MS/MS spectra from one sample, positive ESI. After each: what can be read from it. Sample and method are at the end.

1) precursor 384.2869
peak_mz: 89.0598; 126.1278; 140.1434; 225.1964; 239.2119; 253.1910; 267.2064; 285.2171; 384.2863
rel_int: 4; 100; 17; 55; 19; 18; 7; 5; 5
assignment: -; C8H16N+; C9H18N+; C13H25N2O+ (C7H13NO3 lost); C14H27N2O+ (C6H11NO3 lost); C14H25N2O2+ (C6H13NO2 lost); C15H27N2O2+ (C5H11NO2 lost); C15H29N2O3+ (C5H9NO lost); precursor
Assignment: C20H38N3O4+; most likely C20H37N3O4 as [M+H]+. No structure assigned. Class: Carboxylic acids and derivatives. Retention 3.7 min.

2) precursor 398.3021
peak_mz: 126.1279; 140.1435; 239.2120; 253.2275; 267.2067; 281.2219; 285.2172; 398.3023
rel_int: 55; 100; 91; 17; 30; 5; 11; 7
assignment: C8H16N+; C9H18N+; C14H27N2O+ (C7H13NO3 lost); C15H29N2O+ (C6H11NO3 lost); C15H27N2O2+ (C6H13NO2 lost); C16H29N2O2+ (C5H11NO2 lost); C15H29N2O3+ (C6H11NO lost); precursor
Assignment: Best ion formula, uncertain: C21H40N3O4+. Retention 3.8 min.

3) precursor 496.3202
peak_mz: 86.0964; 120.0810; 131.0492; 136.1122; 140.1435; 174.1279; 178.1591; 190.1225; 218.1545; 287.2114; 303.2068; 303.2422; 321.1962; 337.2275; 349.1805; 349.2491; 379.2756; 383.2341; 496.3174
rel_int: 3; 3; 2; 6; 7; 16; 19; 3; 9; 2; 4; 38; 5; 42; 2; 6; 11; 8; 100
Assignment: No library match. Tentative formulas, best first: C26H46N3O4S+ (95% of fragment height). By mass alone: 174.1279 C12H16N+, 140.1435 C9H18N+, 136.1122 C9H14N+, 120.0810 C8H10N+, 86.0964 C5H12N+. Retention 3.8 min.

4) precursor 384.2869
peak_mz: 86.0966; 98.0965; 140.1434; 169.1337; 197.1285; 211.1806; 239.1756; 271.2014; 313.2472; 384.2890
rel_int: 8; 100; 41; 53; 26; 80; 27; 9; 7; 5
assignment: C5H12N+; C6H12N+; C9H18N+; C9H17N2O+; C10H17N2O2+ (C10H21NO2 lost); C12H23N2O+ (C8H15NO3 lost); C13H23N2O2+ (C7H15NO2 lost); C14H27N2O3+ (C6H11NO lost); C17H33N2O3+ (C3H5NO lost); precursor
Assignment: C20H38N3O4+; most likely C20H37N3O4 as [M+H]+. No structure assigned. Class: Carboxylic acids and derivatives. Retention 3.8 min.

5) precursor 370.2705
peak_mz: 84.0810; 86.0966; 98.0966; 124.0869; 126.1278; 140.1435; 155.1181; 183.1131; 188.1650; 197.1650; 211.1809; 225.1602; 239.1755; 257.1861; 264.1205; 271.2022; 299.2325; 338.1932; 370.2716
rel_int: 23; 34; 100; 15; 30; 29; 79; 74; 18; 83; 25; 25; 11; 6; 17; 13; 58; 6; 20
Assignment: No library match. Tentative formulas, best first: C19H36N3O4+ (94% of fragment height). By mass alone: 155.1181 C8H15N2O+, 140.1435 C9H18N+, 126.1278 C8H16N+, 124.0869 C6H10N3+, 98.0966 C6H12N+, 86.0966 C5H12N+, 84.0810 C5H10N+. Retention 3.7 min.

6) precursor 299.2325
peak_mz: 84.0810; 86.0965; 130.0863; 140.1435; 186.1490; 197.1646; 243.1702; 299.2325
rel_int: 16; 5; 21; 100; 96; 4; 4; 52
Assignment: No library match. Tentative formulas, best first: C16H31N2O3+ (100% of fragment height). If right, neutral C16H30N2O3, [M+H]+. Assuming C16H31N2O3+: peaks explained: 243.1702 C12H23N2O3+, 197.1646 C11H21N2O+, 186.1490 C10H20NO2+, 140.1435 C9H18N+, 130.0863 C6H12NO2+, 86.0965 C5H12N+, 84.0810 C5H10N+. Retention 3.6 min.

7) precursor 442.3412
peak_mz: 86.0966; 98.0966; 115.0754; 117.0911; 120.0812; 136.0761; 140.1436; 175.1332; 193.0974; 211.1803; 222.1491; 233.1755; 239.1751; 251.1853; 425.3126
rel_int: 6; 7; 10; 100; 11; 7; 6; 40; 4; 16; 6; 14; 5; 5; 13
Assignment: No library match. No confident formula. By mass alone: 140.1436 C9H18N+, 136.0761 C8H10NO+, 120.0812 C8H10N+, 117.0911 C6H13O2+, 98.0966 C6H12N+, 86.0966 C5H12N+. Retention 3.5 min.

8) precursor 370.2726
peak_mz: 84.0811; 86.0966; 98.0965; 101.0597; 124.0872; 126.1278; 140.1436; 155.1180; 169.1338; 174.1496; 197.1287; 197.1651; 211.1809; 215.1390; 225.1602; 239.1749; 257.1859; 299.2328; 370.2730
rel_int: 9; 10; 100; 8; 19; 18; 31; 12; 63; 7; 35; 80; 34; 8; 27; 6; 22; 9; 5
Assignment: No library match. No confident formula. By mass alone: 174.1496 C9H20NO2+, 169.1338 C9H17N2O+, 155.1180 C8H15N2O+, 140.1436 C9H18N+, 126.1278 C8H16N+, 98.0965 C6H12N+, 86.0966 C5H12N+, 84.0811 C5H10N+. Retention 3.6 min.

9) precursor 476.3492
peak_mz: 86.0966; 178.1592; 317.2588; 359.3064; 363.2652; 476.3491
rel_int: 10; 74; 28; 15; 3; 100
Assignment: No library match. Tentative formulas, best first: C27H46N3O4+ (100% of fragment height). By mass alone: 86.0966 C5H12N+. Retention 3.9 min.

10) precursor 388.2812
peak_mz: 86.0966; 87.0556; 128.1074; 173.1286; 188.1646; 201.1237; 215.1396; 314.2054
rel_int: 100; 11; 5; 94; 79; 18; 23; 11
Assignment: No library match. Tentative formulas, best first: C19H38N3O5+ (86% of fragment height). By mass alone: 87.0556 C3H7N2O+, 86.0966 C5H12N+. Retention 3.7 min.

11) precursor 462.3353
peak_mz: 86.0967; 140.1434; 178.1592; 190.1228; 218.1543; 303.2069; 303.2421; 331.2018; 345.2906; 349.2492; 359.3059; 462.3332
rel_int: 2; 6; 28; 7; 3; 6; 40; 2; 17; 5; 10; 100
assignment: C5H12N+; C9H18N+; C12H20N+; C12H16NO+; C14H20NO+; C18H27N2O2+ (C8H17NO2 lost); C19H31N2O+ (C7H13NO3 lost); C19H27N2O3+ (C7H17NO lost); C22H37N2O+ (C4H7NO3 lost); C20H33N2O3+ (C6H11NO lost); C23H39N2O+ (C3H5NO3 lost); precursor
Assignment: Best ion formula, uncertain: C26H44N3O4+. This scan alone may not settle the call. Retention 3.9 min.

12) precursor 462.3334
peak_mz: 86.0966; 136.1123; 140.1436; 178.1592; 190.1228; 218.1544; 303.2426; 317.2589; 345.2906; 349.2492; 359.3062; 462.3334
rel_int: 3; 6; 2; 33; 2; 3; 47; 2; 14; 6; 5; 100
assignment: C5H12N+; C9H14N+; C9H18N+; C12H20N+; C12H16NO+; C14H20NO+; C19H31N2O+ (C7H13NO3 lost); C20H33N2O+ (C6H11NO3 lost); C22H37N2O+ (C4H7NO3 lost); C20H33N2O3+ (C6H11NO lost); C23H39N2O+ (C3H5NO3 lost); precursor
Assignment: Best ion formula, uncertain: C26H44N3O4+. This scan alone may not settle the call. Retention 3.8 min.

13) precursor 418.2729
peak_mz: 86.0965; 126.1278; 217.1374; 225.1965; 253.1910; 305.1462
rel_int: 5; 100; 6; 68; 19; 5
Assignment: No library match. Tentative formulas, best first: C20H40N3O4S+ (91% of fragment height). By mass alone: 126.1278 C8H16N+, 86.0965 C5H12N+. Retention 3.8 min.

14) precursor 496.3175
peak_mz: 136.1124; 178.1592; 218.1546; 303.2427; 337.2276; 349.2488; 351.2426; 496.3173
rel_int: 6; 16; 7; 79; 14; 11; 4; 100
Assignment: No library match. Tentative formulas, best first: C29H42N3O4+ (100% of fragment height). By mass alone: 136.1124 C9H14N+. Retention 3.8 min.

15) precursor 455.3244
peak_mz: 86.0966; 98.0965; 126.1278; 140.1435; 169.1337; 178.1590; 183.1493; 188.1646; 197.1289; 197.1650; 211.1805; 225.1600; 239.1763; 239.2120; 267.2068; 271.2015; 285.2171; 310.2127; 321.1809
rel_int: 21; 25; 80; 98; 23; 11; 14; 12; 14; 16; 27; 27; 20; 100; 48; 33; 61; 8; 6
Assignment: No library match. No confident formula. By mass alone: 140.1435 C9H18N+, 126.1278 C8H16N+, 98.0965 C6H12N+, 86.0966 C5H12N+. Retention 3.6 min.

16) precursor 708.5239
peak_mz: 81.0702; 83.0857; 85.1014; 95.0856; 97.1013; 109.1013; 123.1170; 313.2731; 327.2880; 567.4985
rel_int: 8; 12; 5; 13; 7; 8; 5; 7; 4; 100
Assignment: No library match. Tentative formulas, best first: C37H74NO11+ (95% of fragment height). By mass alone: 109.1013 C8H13+, 97.1013 C7H13+, 95.0856 C7H11+, 83.0857 C6H11+, 81.0702 C6H9+. Retention 3.8 min.

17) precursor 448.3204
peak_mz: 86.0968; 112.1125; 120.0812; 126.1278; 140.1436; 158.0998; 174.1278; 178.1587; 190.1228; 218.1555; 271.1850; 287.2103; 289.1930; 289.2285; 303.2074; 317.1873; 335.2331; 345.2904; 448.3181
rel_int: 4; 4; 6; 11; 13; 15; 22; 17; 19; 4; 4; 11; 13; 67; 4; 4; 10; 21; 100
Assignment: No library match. No confident formula. By mass alone: 174.1278 C12H16N+, 140.1436 C9H18N+, 126.1278 C8H16N+, 120.0812 C8H10N+, 112.1125 C7H14N+, 86.0968 C5H12N+. Retention 3.7 min.

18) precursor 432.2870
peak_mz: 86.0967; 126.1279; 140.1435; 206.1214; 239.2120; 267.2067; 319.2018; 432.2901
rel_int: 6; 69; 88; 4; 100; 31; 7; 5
assignment: C5H12N+; C8H16N+; C9H18N+; -; C14H27N2O+ (C10H11NO3 lost); C15H27N2O2+ (C9H11NO2 lost); C18H27N2O3+ (C6H11NO lost); precursor
Assignment: C24H38N3O4+; most likely C24H37N3O4 as [M+H]+. No structure assigned. Class: Carboxylic acids and derivatives. Retention 3.9 min.
Candidates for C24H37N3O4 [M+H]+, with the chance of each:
- 11% CC(C)CC1NC(C(C)C)N(C(C(=O)NC(Cc2ccccc2)C(=O)O)C(C)C)C1=O (in silico)
- 89% something else

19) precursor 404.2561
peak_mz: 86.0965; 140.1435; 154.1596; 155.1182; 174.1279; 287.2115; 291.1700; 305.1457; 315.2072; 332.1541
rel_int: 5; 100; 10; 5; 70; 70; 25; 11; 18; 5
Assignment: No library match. Tentative formulas, best first: C22H34N3O4+ (81% of fragment height). By mass alone: 174.1279 C12H16N+, 155.1182 C8H15N2O+, 154.1596 C10H20N+, 140.1435 C9H18N+, 86.0965 C5H12N+. Retention 3.6 min.

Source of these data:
Sample origin: Amycolatopsis
MS platform: Q-Exactive
Study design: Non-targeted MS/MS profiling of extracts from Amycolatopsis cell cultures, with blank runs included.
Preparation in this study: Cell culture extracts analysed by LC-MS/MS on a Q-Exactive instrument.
Material: cell culture extract
Method: Q-Exactive LC-MS/MS
Data set: Amycolatopsis Extracts
Tags: Amycolatopsis, LC-MS/MS, extracts
Repository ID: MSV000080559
